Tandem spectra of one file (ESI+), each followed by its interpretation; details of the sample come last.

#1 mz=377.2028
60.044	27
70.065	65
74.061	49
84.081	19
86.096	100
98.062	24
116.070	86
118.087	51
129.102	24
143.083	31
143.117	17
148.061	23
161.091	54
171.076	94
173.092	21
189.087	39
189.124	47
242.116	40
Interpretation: Fragments with one fitting formula: 173.092 C7H13N2O3+, 171.076 C7H11N2O3+, 148.061 C5H10NO4+, 118.087 C5H12NO2+, 86.096 C5H12N+, 84.081 C5H10N+, 70.065 C4H8N+. RT 268 s.

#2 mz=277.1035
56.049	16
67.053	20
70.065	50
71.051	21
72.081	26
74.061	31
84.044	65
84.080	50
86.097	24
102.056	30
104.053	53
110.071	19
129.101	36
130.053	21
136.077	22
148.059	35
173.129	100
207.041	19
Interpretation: Fragments with one fitting formula: 173.129 C8H17N2O2+, 110.071 C5H8N3+, 102.056 C4H8NO2+, 86.097 C5H12N+, 84.044 C4H6NO+, 74.061 C3H8NO+, 72.081 C4H10N+, 70.065 C4H8N+. RT 111 s.

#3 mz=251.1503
56.050	21	C3H6N+
69.069	14
70.065	15	C4H8N+
82.053	20
83.059	25
84.043	31
84.080	55	C5H10N+
86.096	53	C5H12N+
93.044	28	C5H5N2+
102.054	19	C4H8NO2+
104.053	18
110.072	100	C5H8N3+
130.087	14	C6H12NO2+
150.060	13
166.062	32
178.133	24	C10H16N3+ loss of C2H3NO2
193.097	21	C10H13N2O2+ loss of C2H6N2
251.151	29	C12H19N4O2+ precursor
Interpretation: Likely formula C12H18N4O2 ([M+H]+, ion C12H19N4O2+). Class: Carboxylic acids and derivatives. RT 247 s.
Ranked candidates for C12H18N4O2 [M+H]+: Cyclo(histidyl-leucyl), CC(C)CC1NC(=O)C(Cc2cnc[nH]2)NC1=O (19%); CCC(C)C1NC(=O)C(Cc2cnc[nH]2)NC1=O (in silico) (5%); 3-tert-butyl-6-(1H-imidazol-5-ylmethyl)piperazine-2,5-dione, CC(C)(C)C1NC(=O)C(Cc2cnc[nH]2)NC1=O (3%); not listed (73%)

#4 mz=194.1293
55.019	10	C3H3O+
60.056	12
69.032	10
70.065	100	C4H8N+
86.097	61	C5H12N+
96.046	10
97.075	12	C5H9N2+ loss of C5H7NO
98.059	16
98.089	9
102.058	15
115.087	11	C5H11N2O+ loss of C5H5N
120.952	10
134.060	12	C8H8NO+ loss of C2H8N2
166.133	20	C9H16N3+ loss of CO
167.117	22	C9H15N2O+ loss of HCN
175.117	14
178.084	9
194.129	15	C10H16N3O+ precursor
Interpretation: Likely formula C10H15N3O ([M+H]+, ion C10H16N3O+). A better scan would help confirm this. RT 193 s.

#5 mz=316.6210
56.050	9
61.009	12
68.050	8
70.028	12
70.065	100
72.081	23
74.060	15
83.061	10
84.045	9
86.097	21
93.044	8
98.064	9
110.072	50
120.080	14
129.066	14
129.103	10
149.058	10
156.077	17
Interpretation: Fragments with one fitting formula: 93.044 C5H5N2+, 86.097 C5H12N+, 84.045 C4H6NO+, 83.061 C4H7N2+, 74.060 C3H8NO+, 72.081 C4H10N+, 70.065 C4H8N+, 68.050 C4H6N+, 56.050 C3H6N+. RT 224 s.

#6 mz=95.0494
51.023	18	C4H3+ loss of C2H4O
67.052	21
77.038	100	C6H5+ phenyl
95.050	68	C6H7O+ precursor
Interpretation: Likely Phenol, Oc1ccccc1 (C6H6O, [M+H]+). Class: Phenols. RT 122 s.
Ranked candidates for C6H6O [M+H]+: Phenol, Oc1ccccc1 (74%); not listed (26%)

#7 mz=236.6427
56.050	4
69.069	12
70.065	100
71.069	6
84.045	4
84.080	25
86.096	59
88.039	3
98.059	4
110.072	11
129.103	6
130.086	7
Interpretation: Not annotated. RT 209 s.

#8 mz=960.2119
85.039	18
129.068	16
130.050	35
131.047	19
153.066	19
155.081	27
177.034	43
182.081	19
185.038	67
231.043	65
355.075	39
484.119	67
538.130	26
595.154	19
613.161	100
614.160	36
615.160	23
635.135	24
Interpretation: Fragments with one fitting formula: 153.066 C7H9N2O2+, 130.050 C5H8NO3+. RT 121 s.

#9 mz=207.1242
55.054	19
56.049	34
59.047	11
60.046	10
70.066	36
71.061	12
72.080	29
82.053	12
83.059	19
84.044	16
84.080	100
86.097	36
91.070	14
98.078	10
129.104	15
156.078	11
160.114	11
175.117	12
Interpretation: Candidate ion formulas, none certain: C10H15N4O+ (score 0.46, explains 60%). Fragments with one fitting formula: 86.097 C5H12N+, 84.080 C5H10N+, 84.044 C4H6NO+, 72.080 C4H10N+, 71.061 C3H7N2+, 70.066 C4H8N+, 56.049 C3H6N+, 55.054 C4H7+. RT 111 s.

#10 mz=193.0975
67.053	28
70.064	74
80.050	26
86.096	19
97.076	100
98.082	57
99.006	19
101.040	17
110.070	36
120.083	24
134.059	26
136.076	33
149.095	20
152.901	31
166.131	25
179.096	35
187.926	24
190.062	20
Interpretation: Likely formula C10H12N2O2 ([M+H]+, ion C10H13N2O2+). RT 191 s.

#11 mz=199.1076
45.052	8
53.038	8	C4H5+
55.020	8
55.053	7	C4H7+
58.996	6
70.065	100	C4H8N+
72.080	15	C4H10N+
82.040	9
95.061	7	C5H7N2+
98.060	6	C5H8NO+
105.053	9
110.023	7	C5H4NO2+ loss of C4H11NO
116.071	7	C5H10NO2+ loss of C4H5NO
120.953	9
122.024	7	C6H4NO2+ loss of C3H11NO
125.073	8
138.962	6
139.961	10
Interpretation: Likely formula C9H14N2O3 ([M+H]+, ion C9H15N2O3+). Class: Carboxylic acids and derivatives. RT 194 s.

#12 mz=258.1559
56.049	23	C3H6N+
70.065	27	C4H8N+
84.045	60	C4H6NO+
84.080	100	C5H10N+
85.039	15	C3H5N2O+
98.061	29	C5H8NO+
102.055	15	C4H8NO2+
125.071	25	C6H9N2O+
129.102	42	C6H13N2O+
130.087	27	C6H12NO2+
140.068	16
147.113	23	C6H15N2O2+
155.082	74	C7H11N2O2+
181.098	27	C9H13N2O2+ loss of CH7N3O
199.108	100	C9H15N2O3+ loss of CH5N3
200.113	11
214.131	39	C8H16N5O2+ loss of C2H4O
258.156	29	C10H20N5O3+ precursor
Interpretation: Likely formula C10H19N5O3 ([M+H]+, ion C10H20N5O3+). RT 79 s.
Ranked candidates for C10H19N5O3 [M+H]+: CC(O)C1NC(=O)C(CCCNC(=N)N)NC1=O (in silico) (16%); not listed (84%)

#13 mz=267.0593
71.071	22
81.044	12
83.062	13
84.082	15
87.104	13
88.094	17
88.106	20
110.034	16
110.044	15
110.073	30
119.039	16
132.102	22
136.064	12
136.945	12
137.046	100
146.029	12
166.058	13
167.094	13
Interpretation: Fragments with one fitting formula: 137.046 C5H5N4O+. RT 123 s.

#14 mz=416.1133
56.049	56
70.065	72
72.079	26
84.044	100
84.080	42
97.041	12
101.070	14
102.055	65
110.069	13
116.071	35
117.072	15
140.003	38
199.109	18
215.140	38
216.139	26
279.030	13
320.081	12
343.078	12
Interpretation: Fragments with one fitting formula: 116.071 C5H10NO2+, 102.055 C4H8NO2+, 84.044 C4H6NO+, 70.065 C4H8N+, 56.049 C3H6N+. RT 242 s.

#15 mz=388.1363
56.050	11	C3H6N+
84.044	100	C4H6NO+
85.028	5	C4H5O2+
86.096	30	C5H12N+
102.055	29	C4H8NO2+
110.072	6	C5H8N3+
129.066	5	C5H9N2O2+
130.049	32	C5H8NO3+
145.059	5
147.076	35	C5H11N2O3+
148.062	29
167.082	7	C8H11N2O2+
195.075	19
197.129	7	C10H17N2O2+
213.088	19
215.139	14	C10H19N2O3+
241.082	13	C10H13N2O5+
258.109	14	C10H16N3O5+
Interpretation: Likely formula C15H21N3O9 ([M+H]+, ion C15H22N3O9+). RT 205 s.
Ranked candidates: O=C(O)CCC(NC(=O)C(CCC(=O)O)NC(=O)C1CCC(=O)N1)C(=O)O as [M+H]+ (in silico) (15%); H-Glu-Glu-Glu-OH, NC(CCC(=O)O)C(=O)NC(CCC(=O)O)C(=O)NC(CCC(=O)O)C(=O)O as [M+H-H2O]+ (11%); not listed (74%)

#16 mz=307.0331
56.049	11	C3H6N+
60.043	16
69.033	21	C4H5O+
70.030	11	C3H4NO+
70.064	12	C4H8N+
72.080	14
84.044	22	C4H6NO+
84.080	19	C5H10N+
86.096	11
98.985	28	H4O4P+
102.054	17
110.072	13
113.035	100	C4H5N2O2+
129.101	13
136.039	16	C7H6NO2+
164.996	10	C4H6O5P+
179.045	45	C8H7N2O3+
195.005	39	C5H8O6P+
Interpretation: Likely formula C9H11N2O8P ([M+H]+, ion C9H12N2O8P+). RT 109 s.

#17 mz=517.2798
61.016	7
70.065	44	C4H8N+
72.080	7	C4H10N+
82.066	21	C5H8N+
86.096	8	C5H12N+
104.053	17	C4H10NS+
127.087	41	C6H11N2O+
129.103	15	C6H13N2O+
130.086	9	C6H12NO2+
147.113	10	C6H15N2O2+
169.098	13	C8H13N2O2+
175.090	19	C7H15N2OS+
203.085	29
226.154	10
244.167	100
258.109	9	C10H16N3O5+
315.199	7
517.283	59	C22H41N6O6S+ precursor
Interpretation: Likely formula C22H40N6O6S ([M+H]+, ion C22H41N6O6S+). Class: Polypeptides. A better scan would help confirm this. RT 259 s.
Ranked candidates for C22H40N6O6S [M+H]+: CSCCC(NC(=O)C(C)N)C(=O)NC(C)C(=O)N1CCCC1C(=O)NC(CCCCN)C(=O)O (in silico) (15%); not listed (85%)

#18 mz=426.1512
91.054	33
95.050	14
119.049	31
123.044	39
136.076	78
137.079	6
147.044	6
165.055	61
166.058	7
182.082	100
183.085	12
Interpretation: Candidate ion formulas, none certain: C18H24N3O9+ (score 0.78, explains 88%). Top candidate: [M+H]+ of C18H23N3O9. If C18H24N3O9+: main product ions: 182.082 C9H12NO3+, 165.055 C9H9O3+, 147.044 C9H7O2+, 136.076 C8H10NO+, 123.044 C7H7O2+, 119.049 C8H7O+, 95.050 C6H7O+, 91.054 C7H7+. RT 122 s.

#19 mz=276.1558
56.049	33	C3H6N+
60.055	28
70.065	100	C4H8N+
72.081	15	C4H10N+
84.044	90	C4H6NO+
84.081	88	C5H10N+
95.060	31	C5H7N2+
100.040	20	C4H6NO2+
112.086	21	C5H10N3+
115.086	20	C5H11N2O+
116.070	45	C5H10NO2+
129.103	51	C6H13N2O+
130.050	28	C5H8NO3+
130.087	33	C6H12NO2+
147.114	24	C6H15N2O2+
175.120	41
198.076	16	C9H12NO4+ loss of C2H10N2O
216.088	21	C9H14NO5+ loss of C2H8N2
Interpretation: Likely formula C11H21N3O5 ([M+H]+, ion C11H22N3O5+). Class: Carboxylic acids and derivatives. A better scan would help confirm this. RT 104 s.
Ranked candidates for C11H21N3O5 [M+H]+: gamma-Glutamyllysine, NCCCCC(NC(=O)CCC(N)C(=O)O)C(=O)O (15%); lysylglutamic acid, NCCCCC(N)C(=O)NC(CCC(=O)O)C(=O)O (13%); NC(CCCCNC(=O)CCC(N)C(=O)O)C(=O)O (8%); H-Glu-Lys-OH, NCCCCC(NC(=O)C(N)CCC(=O)O)C(=O)O (4%); not listed (60%)

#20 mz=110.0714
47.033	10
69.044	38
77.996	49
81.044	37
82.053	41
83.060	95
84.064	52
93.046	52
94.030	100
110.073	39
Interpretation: Tentative composition C5H8N3+. May be an in-source fragment. RT 111 s.

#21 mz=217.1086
56.049	19	C3H6N+
56.057	5
60.044	8	C2H6NO+
70.029	5	C3H4NO+
70.064	25	C4H8N+
72.080	8
74.060	20	C3H8NO+
82.046	5
84.044	30	C4H6NO+
84.081	94	C5H10N+
86.096	100
102.055	11
116.071	9
129.102	38
130.088	12
132.103	16
179.136	5
217.112	6
Interpretation: Tentative composition C11H13N4O+. Another ion of the same compound would help confirm this. RT 111 s.

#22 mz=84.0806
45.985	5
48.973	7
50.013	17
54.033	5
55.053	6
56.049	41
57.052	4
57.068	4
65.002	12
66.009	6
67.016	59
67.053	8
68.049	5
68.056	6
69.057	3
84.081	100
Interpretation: Tentative composition C5H10N+. This spectrum alone may not be enough to confirm it. RT 107 s.

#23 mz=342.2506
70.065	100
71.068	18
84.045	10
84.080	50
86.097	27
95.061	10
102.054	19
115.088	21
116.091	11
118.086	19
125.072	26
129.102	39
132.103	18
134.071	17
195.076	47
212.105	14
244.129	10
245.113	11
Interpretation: Fragments with one fitting formula: 134.071 C7H8N3+, 129.102 C6H13N2O+, 102.054 C4H8NO2+, 84.080 C5H10N+, 84.045 C4H6NO+, 70.065 C4H8N+. RT 161 s.

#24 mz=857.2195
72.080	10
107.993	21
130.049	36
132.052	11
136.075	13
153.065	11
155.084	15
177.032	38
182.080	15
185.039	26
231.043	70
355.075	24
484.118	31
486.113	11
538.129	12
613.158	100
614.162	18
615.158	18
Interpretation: Fragments with one fitting formula: 130.049 C5H8NO3+. RT 124 s.

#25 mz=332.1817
55.052	5
69.069	6	C5H9+
70.065	16	C4H8N+
73.083	5
74.060	7	C3H8NO+
84.044	24	C4H6NO+
84.081	10	C5H10N+
86.096	100	C5H12N+
129.104	4
148.062	12	C8H8N2O+•
157.133	75	C8H17N2O+
173.126	7
187.146	16
192.033	5
210.089	4
229.102	5
244.165	11
261.146	11	C14H19N3O2+•
Interpretation: Likely formula C14H25N3O6 ([M+H]+, ion C14H26N3O6+). RT 266 s.
Ranked candidates for C14H25N3O6 [M+H]+: Ala-Ile-Glu, CCC(C)C(NC(=O)C(C)N)C(=O)NC(CCC(=O)O)C(=O)O (12%); Ile-Ala-Glu, CCC(C)C(N)C(=O)NC(C)C(=O)NC(CCC(=O)O)C(=O)O (8%); not listed (80%)

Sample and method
Organism or sample type: Pseudomonas aeruginosa
Instrument: timsTOF Pro
Strain: isolate CH4528
Medium: LB medium
Time: grown to OD600 about 2
Extract: methanol
Material: bacterial cell pellet
Method: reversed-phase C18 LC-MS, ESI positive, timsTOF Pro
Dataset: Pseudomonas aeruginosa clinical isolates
